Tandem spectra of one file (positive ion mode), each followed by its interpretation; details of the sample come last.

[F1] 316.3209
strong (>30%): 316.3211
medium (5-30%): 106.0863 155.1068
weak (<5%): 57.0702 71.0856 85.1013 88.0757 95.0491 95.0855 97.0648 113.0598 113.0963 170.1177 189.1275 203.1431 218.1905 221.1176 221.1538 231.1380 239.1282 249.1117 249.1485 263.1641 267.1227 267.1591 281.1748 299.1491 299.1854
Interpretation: Tentative composition C19H42NO2+. Retention 985 s.

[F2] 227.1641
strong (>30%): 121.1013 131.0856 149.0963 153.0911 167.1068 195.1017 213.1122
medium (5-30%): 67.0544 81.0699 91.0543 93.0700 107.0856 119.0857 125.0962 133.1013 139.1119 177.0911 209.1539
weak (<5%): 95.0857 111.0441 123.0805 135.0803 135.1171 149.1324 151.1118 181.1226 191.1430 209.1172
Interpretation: The ion is C13H23O3+. Possibly formed in the source. (p = 1.00). Retention 987 s.
Peak assignments: 67.0544 = C5H7+ | 81.0699 = C6H9+ | 91.0543 = C7H7+ | 93.0700 = C7H9+ | 107.0856 = C8H11+ | 111.0441 = C6H7O2+ | 119.0857 = C9H11+ | 121.1013 = C9H13+ | 125.0962 = C8H13O+ | 131.0856 = C10H11+ | 133.1013 = C10H13+ | 139.1119 = C9H15O+ | 149.0963 = C10H13O+ | 151.1118 = C10H15O+ | 153.0911 = C9H13O2+ | 167.1068 = C10H15O2+ | 191.1430 = C13H19O+ | 209.1539 = C13H21O2+

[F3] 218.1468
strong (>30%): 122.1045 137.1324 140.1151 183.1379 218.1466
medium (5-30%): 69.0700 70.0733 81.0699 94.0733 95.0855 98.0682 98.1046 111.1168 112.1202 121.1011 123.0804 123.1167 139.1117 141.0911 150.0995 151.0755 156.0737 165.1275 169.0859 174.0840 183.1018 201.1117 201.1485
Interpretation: The ion is C11H21O4+. The selected precursor is its M+1 isotope peak. Retention 1000 s.

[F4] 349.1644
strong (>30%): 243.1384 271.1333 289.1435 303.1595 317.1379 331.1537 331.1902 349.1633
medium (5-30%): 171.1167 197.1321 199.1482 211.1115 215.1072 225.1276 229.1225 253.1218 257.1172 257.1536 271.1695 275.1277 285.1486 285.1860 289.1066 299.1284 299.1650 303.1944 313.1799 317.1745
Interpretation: The ion is C19H25O6+. (p = 1.00). Retention 1006 s.
Peak assignments: 171.1167 = C13H15+ | 197.1321 = C15H17+ | 199.1482 = C15H19+ | 211.1115 = C15H15O+ | 215.1072 = C14H15O2+ | 225.1276 = C16H17O+ | 229.1225 = C15H17O2+ | 243.1384 = C16H19O2+ | 253.1218 = C17H17O2+ | 257.1172 = C16H17O3+ | 257.1536 = C17H21O2+ | 271.1333 = C17H19O3+ | 271.1695 = C18H23O2+ | 275.1277 = C16H19O4+ | 285.1486 = C18H21O3+ | 289.1066 = C16H17O5+ | 289.1435 = C17H21O4+ | 299.1284 = C18H19O4+ | 303.1595 = C18H23O4+ | 317.1379 = C18H21O5+ | 331.1537 = C19H23O5+ | 349.1633 = precursor

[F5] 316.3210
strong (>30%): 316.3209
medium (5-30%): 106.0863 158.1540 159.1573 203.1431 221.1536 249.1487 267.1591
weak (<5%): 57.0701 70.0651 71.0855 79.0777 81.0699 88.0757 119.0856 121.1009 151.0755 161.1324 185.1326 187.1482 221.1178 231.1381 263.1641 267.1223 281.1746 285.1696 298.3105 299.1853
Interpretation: Tentative composition C19H42NO2+. Retention 1007 s.

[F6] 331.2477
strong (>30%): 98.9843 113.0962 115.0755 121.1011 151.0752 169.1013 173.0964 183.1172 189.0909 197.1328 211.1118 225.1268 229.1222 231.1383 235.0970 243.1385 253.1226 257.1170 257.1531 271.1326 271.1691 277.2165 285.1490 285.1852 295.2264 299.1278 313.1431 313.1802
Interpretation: C18H35O5+; most likely C18H34O5 as [M+H]+. No structure assigned. Some main peaks are unassigned, so the spectrum may be mixed. Retention 1012 s.

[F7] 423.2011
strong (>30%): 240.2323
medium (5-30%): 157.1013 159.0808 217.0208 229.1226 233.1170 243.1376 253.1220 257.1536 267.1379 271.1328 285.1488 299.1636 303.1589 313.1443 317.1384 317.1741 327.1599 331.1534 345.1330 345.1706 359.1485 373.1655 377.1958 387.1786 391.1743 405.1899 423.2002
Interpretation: C22H31O8+; most likely C22H30O8 as [M+H]+. No structure assigned. (p = 0.92). Retention 1015 s.
Peak assignments: 157.1013 = C12H13+ | 159.0808 = C11H11O+ | 229.1226 = C15H17O2+ | 233.1170 = C14H17O3+ | 243.1376 = C16H19O2+ | 257.1536 = C17H21O2+ | 271.1328 = C17H19O3+ | 285.1488 = C18H21O3+ | 299.1636 = C19H23O3+ | 303.1589 = C18H23O4+ | 313.1443 = C19H21O4+ | 317.1384 = C18H21O5+ | 317.1741 = C19H25O4+ | 327.1599 = C20H23O4+ | 331.1534 = C19H23O5+ | 345.1330 = C19H21O6+ | 345.1706 = C20H25O5+ | 359.1485 = C20H23O6+ | 373.1655 = C21H25O6+ | 377.1958 = C21H29O6+ | 391.1743 = C21H27O7+ | 405.1899 = C22H29O7+ | 423.2002 = precursor

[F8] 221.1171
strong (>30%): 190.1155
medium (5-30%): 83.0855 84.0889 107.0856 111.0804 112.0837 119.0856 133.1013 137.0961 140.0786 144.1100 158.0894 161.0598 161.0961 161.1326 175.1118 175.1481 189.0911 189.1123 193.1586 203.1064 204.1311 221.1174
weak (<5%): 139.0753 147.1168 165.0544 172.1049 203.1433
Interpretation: C13H17O3+; most likely C13H16O3 as [M+H]+. No structure assigned. Some main peaks are unassigned, so the spectrum may be mixed. Retention 1021 s.

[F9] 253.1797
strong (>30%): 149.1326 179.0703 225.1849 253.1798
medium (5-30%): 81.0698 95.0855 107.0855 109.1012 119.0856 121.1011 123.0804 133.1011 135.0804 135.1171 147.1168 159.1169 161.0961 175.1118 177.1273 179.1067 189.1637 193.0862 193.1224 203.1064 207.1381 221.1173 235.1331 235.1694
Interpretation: The ion is C15H25O3+. (p = 1.00). Retention 1032 s.
Peak assignments: 81.0698 = C6H9+ | 95.0855 = C7H11+ | 107.0855 = C8H11+ | 109.1012 = C8H13+ | 119.0856 = C9H11+ | 121.1011 = C9H13+ | 123.0804 = C8H11O+ | 133.1011 = C10H13+ | 135.0804 = C9H11O+ | 135.1171 = C10H15+ | 147.1168 = C11H15+ | 149.1326 = C11H17+ | 159.1169 = C12H15+ | 175.1118 = C12H15O+ | 177.1273 = C12H17O+ | 179.1067 = C11H15O2+ | 189.1637 = C14H21+ | 193.1224 = C12H17O2+ | 207.1381 = C13H19O2+ | 225.1849 = C14H25O2+ | 235.1694 = C15H23O2+ | 253.1798 = precursor

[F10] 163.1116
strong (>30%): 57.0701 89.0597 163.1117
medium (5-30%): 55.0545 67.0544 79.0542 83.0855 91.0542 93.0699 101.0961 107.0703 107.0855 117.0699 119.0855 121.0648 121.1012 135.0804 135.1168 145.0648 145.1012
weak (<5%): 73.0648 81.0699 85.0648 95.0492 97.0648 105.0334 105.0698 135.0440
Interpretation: The ion is C11H15O+. (p = 1.00). Retention 1037 s.
Peak assignments: 55.0545 = C4H7+ | 57.0701 = C4H9+ | 67.0544 = C5H7+ | 79.0542 = C6H7+ | 81.0699 = C6H9+ | 83.0855 = C6H11+ | 85.0648 = C5H9O+ | 91.0542 = C7H7+ | 93.0699 = C7H9+ | 97.0648 = C6H9O+ | 105.0334 = C7H5O+ | 105.0698 = C8H9+ | 107.0855 = C8H11+ | 117.0699 = C9H9+ | 119.0855 = C9H11+ | 121.0648 = C8H9O+ | 121.1012 = C9H13+ | 135.0804 = C9H11O+ | 135.1168 = C10H15+ | 145.1012 = C11H13+ | 163.1117 = precursor

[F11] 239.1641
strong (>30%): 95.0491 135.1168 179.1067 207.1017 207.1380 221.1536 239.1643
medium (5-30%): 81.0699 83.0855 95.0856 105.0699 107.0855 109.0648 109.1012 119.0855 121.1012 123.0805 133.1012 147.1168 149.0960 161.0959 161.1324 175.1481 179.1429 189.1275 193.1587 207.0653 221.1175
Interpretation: C14H23O3+; most likely C14H22O3 as [M+H]+. No structure assigned. (p = 0.85). Retention 1041 s.
Peak assignments: 81.0699 = C6H9+ | 83.0855 = C6H11+ | 95.0491 = C6H7O+ | 95.0856 = C7H11+ | 105.0699 = C8H9+ | 107.0855 = C8H11+ | 109.0648 = C7H9O+ | 109.1012 = C8H13+ | 119.0855 = C9H11+ | 121.1012 = C9H13+ | 123.0805 = C8H11O+ | 133.1012 = C10H13+ | 135.1168 = C10H15+ | 147.1168 = C11H15+ | 149.0960 = C10H13O+ | 161.0959 = C11H13O+ | 161.1324 = C12H17+ | 175.1481 = C13H19+ | 179.1067 = C11H15O2+ | 179.1429 = C12H19O+ | 189.1275 = C13H17O+ | 193.1587 = C13H21O+ | 207.1380 = C13H19O2+ | 221.1536 = C14H21O2+ | 239.1643 = precursor

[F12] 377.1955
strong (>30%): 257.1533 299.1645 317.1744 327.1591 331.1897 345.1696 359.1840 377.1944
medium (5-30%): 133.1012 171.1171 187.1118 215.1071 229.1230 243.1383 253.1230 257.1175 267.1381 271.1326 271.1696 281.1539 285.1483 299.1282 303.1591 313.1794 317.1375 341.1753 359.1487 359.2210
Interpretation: C21H29O6+; most likely C21H28O6 as [M+H]+. No structure assigned. (p = 0.85). Retention 1061 s.
Peak assignments: 133.1012 = C10H13+ | 171.1171 = C13H15+ | 187.1118 = C13H15O+ | 215.1071 = C14H15O2+ | 229.1230 = C15H17O2+ | 243.1383 = C16H19O2+ | 257.1175 = C16H17O3+ | 257.1533 = C17H21O2+ | 267.1381 = C18H19O2+ | 271.1326 = C17H19O3+ | 271.1696 = C18H23O2+ | 281.1539 = C19H21O2+ | 285.1483 = C18H21O3+ | 299.1282 = C18H19O4+ | 299.1645 = C19H23O3+ | 303.1591 = C18H23O4+ | 313.1794 = C20H25O3+ | 317.1744 = C19H25O4+ | 327.1591 = C20H23O4+ | 331.1897 = C20H27O4+ | 341.1753 = C21H25O4+ | 345.1696 = C20H25O5+ | 377.1944 = precursor

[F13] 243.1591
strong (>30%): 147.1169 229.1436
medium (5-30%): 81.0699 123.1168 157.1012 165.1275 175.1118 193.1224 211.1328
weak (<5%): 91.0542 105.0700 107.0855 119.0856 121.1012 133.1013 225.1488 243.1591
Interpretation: Tentatively the lipid FA 12:2;O2 methyl ester (C13H22O4, [M+H]+). (p = 0.55). Retention 1062 s.
Peak assignments: 81.0699 = C6H9+ | 119.0856 = C9H11+ | 121.1012 = C9H13+ | 123.1168 = C9H15+ | 147.1169 = C11H15+ | 157.1012 = C12H13+ | 165.1275 = C11H17O+ | 175.1118 = C12H15O+ | 193.1224 = C12H17O2+ | 211.1328 = C12H19O3+ | 229.1436 = C12H21O4+ | 243.1591 = precursor

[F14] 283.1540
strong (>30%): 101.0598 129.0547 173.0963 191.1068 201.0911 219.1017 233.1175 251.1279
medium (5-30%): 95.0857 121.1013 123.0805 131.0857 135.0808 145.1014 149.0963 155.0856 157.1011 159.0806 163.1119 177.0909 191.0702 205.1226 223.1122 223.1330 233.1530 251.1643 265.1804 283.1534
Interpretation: C15H23O5+; most likely C15H22O5 as [M+H]+. No structure assigned. (p = 0.84). Retention 1065 s.
Peak assignments: 95.0857 = C7H11+ | 101.0598 = C5H9O2+ | 121.1013 = C9H13+ | 123.0805 = C8H11O+ | 129.0547 = C6H9O3+ | 131.0857 = C10H11+ | 135.0808 = C9H11O+ | 145.1014 = C11H13+ | 149.0963 = C10H13O+ | 155.0856 = C12H11+ | 157.1011 = C12H13+ | 163.1119 = C11H15O+ | 173.0963 = C12H13O+ | 177.0909 = C11H13O2+ | 191.1068 = C12H15O2+ | 201.0911 = C13H13O2+ | 205.1226 = C13H17O2+ | 219.1017 = C13H15O3+ | 223.1330 = C13H19O3+ | 233.1175 = C14H17O3+ | 251.1279 = C14H19O4+ | 283.1534 = precursor

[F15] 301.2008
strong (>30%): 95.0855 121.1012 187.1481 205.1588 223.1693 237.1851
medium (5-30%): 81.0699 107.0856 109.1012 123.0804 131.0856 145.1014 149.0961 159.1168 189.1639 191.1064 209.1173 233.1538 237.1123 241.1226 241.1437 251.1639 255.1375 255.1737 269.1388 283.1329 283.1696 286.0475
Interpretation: C16H29O5+; most likely C16H28O5 as [M+H]+. No structure assigned. (p = 0.85). Retention 1066 s.
Peak assignments: 81.0699 = C6H9+ | 95.0855 = C7H11+ | 107.0856 = C8H11+ | 109.1012 = C8H13+ | 121.1012 = C9H13+ | 123.0804 = C8H11O+ | 131.0856 = C10H11+ | 145.1014 = C11H13+ | 149.0961 = C10H13O+ | 159.1168 = C12H15+ | 187.1481 = C14H19+ | 189.1639 = C14H21+ | 205.1588 = C14H21O+ | 223.1693 = C14H23O2+ | 233.1538 = C15H21O2+ | 237.1851 = C15H25O2+ | 241.1437 = C13H21O4+ | 251.1639 = C15H23O3+

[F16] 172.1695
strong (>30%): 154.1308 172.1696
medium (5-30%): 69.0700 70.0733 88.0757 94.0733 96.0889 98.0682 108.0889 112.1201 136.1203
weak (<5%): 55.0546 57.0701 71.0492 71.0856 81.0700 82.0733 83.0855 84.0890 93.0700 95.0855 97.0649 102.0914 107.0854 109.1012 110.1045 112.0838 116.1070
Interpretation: C10H22NO+; most likely C10H21NO as [M+H]+. No structure assigned. Retention 1076 s.

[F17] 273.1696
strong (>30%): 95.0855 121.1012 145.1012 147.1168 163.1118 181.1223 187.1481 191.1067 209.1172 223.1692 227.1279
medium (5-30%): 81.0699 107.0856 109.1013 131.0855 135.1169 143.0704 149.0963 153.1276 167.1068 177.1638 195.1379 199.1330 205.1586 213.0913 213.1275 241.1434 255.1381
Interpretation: C14H25O5+; most likely C14H24O5 as [M+H]+. No structure assigned. (p = 0.90). Retention 1079 s.
Peak assignments: 81.0699 = C6H9+ | 95.0855 = C7H11+ | 107.0856 = C8H11+ | 109.1013 = C8H13+ | 121.1012 = C9H13+ | 131.0855 = C10H11+ | 135.1169 = C10H15+ | 143.0704 = C7H11O3+ | 145.1012 = C11H13+ | 147.1168 = C11H15+ | 149.0963 = C10H13O+ | 153.1276 = C10H17O+ | 163.1118 = C11H15O+ | 167.1068 = C10H15O2+ | 177.1638 = C13H21+ | 181.1223 = C11H17O2+ | 191.1067 = C12H15O2+ | 195.1379 = C12H19O2+ | 199.1330 = C11H19O3+ | 209.1172 = C12H17O3+ | 227.1279 = C12H19O4+ | 241.1434 = C13H21O4+

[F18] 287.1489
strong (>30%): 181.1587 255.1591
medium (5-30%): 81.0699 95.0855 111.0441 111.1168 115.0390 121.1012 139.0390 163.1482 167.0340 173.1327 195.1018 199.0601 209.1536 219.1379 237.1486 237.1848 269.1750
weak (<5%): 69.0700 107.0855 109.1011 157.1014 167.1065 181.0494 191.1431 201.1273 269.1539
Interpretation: C14H23O6+; most likely C14H22O6 as [M+H]+. No structure assigned. Retention 1081 s.

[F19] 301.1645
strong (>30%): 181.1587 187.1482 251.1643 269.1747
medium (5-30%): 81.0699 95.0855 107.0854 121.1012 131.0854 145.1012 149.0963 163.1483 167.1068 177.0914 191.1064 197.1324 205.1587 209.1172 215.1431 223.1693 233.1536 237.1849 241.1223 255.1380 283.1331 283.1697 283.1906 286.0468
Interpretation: Tentative composition C15H25O6+. A better scan would help confirm this. Retention 1083 s.

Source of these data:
Listed for the study as a whole: Synechococcus, environmental samples
Instrument: Q Exactive HF
Preparation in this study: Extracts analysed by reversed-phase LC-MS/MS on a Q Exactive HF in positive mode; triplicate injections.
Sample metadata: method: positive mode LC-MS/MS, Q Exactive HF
Dataset: DOM Interlab-LCMS 2021 - Lab24
